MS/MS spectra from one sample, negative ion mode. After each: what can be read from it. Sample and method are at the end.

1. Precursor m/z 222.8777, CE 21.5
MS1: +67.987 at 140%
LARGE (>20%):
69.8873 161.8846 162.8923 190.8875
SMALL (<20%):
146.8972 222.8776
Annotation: Reads as inorganic or metal-containing ion. RT = 33.7 min

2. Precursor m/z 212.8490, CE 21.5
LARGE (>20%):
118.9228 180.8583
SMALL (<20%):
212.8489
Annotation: Reads as inorganic or metal-containing ion. The spectrum may be mixed. RT = 33.7 min

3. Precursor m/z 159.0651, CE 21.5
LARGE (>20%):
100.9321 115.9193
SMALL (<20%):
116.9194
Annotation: Reads as inorganic or metal-containing ion. The spectrum may be mixed. RT = 33.8 min

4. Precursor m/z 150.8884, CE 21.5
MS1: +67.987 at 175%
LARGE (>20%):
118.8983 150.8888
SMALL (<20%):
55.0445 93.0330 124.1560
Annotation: Reads as inorganic or metal-containing ion. A better scan would help confirm this. RT = 33.7 min

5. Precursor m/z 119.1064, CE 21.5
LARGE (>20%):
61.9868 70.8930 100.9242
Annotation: Reads as inorganic or metal-containing ion. A better scan would help confirm this. The spectrum may be mixed. RT = 33.7 min

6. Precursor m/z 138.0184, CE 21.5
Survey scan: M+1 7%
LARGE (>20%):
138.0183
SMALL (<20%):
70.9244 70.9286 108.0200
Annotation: Reads as inorganic or metal-containing ion. A better scan would help confirm this. RT = 33.7 min

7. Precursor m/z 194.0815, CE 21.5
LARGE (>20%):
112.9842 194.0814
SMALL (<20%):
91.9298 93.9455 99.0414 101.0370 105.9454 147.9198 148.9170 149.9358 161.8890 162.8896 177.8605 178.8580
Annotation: Reads as inorganic or metal-containing ion. A better scan would help confirm this. The spectrum may be mixed. RT = 33.7 min

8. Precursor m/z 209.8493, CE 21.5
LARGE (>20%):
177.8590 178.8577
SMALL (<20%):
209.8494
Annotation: Reads as inorganic or metal-containing ion. RT = 33.7 min

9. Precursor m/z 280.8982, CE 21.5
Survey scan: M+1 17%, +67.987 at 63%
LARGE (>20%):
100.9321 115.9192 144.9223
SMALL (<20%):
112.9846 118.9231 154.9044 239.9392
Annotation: Reads as inorganic or metal-containing ion. RT = 33.8 min

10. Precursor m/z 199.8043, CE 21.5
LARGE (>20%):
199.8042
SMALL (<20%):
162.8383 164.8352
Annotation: Reads as inorganic or metal-containing ion. A better scan would help confirm this. RT = 33.7 min

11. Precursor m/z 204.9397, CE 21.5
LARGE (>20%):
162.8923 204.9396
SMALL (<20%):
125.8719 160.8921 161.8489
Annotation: Reads as inorganic or metal-containing ion. RT = 33.8 min

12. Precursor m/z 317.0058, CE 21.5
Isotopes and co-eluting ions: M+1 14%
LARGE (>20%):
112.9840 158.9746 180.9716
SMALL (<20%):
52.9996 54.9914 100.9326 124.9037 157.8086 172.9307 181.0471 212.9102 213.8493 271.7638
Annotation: Reads as inorganic or metal-containing ion. A better scan would help confirm this. RT = 33.8 min

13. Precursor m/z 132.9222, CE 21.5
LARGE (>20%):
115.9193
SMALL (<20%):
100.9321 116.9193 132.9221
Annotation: Reads as inorganic or metal-containing ion. A better scan would help confirm this. RT = 33.7 min

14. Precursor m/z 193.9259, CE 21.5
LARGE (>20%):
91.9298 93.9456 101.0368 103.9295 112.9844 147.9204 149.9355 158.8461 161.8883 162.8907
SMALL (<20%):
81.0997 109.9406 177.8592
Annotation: Reads as inorganic or metal-containing ion. The spectrum may be mixed. RT = 33.7 min

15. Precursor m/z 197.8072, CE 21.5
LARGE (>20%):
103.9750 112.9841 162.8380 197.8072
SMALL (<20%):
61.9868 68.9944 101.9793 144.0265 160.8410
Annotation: Reads as inorganic or metal-containing ion. The spectrum may be mixed. RT = 33.7 min

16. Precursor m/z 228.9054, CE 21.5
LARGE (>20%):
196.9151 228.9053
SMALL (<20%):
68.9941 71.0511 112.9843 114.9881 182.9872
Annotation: Reads as inorganic or metal-containing ion. RT = 33.8 min

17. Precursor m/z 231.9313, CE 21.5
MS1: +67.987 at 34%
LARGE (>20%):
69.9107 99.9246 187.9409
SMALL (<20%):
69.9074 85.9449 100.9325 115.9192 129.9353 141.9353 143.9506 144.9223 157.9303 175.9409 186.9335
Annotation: Reads as inorganic or metal-containing ion. RT = 33.8 min

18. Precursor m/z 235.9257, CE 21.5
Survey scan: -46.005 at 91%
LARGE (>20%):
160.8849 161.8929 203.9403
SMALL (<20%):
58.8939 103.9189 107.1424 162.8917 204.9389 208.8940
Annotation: Reads as inorganic or metal-containing ion. RT = 33.8 min

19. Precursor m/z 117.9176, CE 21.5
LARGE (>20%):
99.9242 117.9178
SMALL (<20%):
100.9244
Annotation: Reads as inorganic or metal-containing ion. A better scan would help confirm this. The spectrum may be mixed. RT = 33.7 min

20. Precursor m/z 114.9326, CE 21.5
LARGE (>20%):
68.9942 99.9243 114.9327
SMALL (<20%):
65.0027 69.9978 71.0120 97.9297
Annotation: Reads as inorganic or metal-containing ion. A better scan would help confirm this. The spectrum may be mixed. RT = 33.7 min

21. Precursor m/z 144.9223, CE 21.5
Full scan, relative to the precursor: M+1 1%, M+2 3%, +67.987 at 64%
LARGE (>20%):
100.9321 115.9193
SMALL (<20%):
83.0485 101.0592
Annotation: Reads as inorganic or metal-containing ion. RT = 33.8 min

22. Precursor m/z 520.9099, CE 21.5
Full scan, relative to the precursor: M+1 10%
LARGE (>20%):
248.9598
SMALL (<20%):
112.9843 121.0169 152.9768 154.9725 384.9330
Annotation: Reads as inorganic or metal-containing ion. RT = 33.7 min

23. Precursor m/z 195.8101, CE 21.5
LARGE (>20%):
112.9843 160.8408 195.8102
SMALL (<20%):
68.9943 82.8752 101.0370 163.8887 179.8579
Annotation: Reads as inorganic or metal-containing ion. RT = 33.7 min

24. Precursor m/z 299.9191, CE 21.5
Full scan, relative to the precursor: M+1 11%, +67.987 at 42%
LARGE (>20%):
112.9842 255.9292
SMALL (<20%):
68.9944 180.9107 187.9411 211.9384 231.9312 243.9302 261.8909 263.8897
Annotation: Reads as inorganic or metal-containing ion. RT = 33.7 min

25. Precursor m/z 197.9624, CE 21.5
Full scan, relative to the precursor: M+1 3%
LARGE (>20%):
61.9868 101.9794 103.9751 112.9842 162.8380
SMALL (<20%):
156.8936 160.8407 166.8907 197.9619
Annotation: Reads as inorganic or metal-containing ion. RT = 33.8 min

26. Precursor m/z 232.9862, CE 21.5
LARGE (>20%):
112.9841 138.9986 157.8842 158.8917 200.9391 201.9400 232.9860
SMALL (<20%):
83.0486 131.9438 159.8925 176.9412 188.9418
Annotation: Reads as inorganic or metal-containing ion. The spectrum may be mixed. RT = 33.7 min

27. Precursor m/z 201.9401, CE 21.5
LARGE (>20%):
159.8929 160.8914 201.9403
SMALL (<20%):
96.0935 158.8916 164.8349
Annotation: Reads as inorganic or metal-containing ion. RT = 33.8 min

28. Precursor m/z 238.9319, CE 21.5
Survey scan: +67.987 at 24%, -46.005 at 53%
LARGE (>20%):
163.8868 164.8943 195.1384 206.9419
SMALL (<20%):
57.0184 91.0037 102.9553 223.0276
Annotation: Reads as inorganic or metal-containing ion. RT = 33.8 min

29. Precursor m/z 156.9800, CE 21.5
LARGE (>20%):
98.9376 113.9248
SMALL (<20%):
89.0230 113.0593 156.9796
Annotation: Reads as inorganic or metal-containing ion. RT = 33.8 min

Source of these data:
Sample origin: Solanum lycopersicum
Acquired on: Thermo Q Exactive Plus Orbitrap
Sample: treatment: hypoxia (48 h waterlogging); extract: isopropanol/chloroform/methanol lipid extraction; method: C30 reversed phase, negative mode; strain: Moneymaker; material: roots
Data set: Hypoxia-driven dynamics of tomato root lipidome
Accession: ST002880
